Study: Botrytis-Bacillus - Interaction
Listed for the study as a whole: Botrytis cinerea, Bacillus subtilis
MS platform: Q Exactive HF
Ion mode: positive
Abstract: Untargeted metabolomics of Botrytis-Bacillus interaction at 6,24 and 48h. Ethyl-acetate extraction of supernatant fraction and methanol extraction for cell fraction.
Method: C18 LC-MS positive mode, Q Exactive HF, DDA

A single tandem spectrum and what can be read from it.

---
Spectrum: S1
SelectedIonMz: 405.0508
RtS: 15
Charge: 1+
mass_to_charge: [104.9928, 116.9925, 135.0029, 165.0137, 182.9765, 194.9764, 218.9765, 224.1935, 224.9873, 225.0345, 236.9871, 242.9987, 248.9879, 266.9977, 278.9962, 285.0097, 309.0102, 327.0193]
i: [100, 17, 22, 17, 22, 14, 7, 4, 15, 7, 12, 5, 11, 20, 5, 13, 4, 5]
Likely iron adduct ion: FeC17H19NO7+. A better scan would help confirm this. Confidence 0.69.
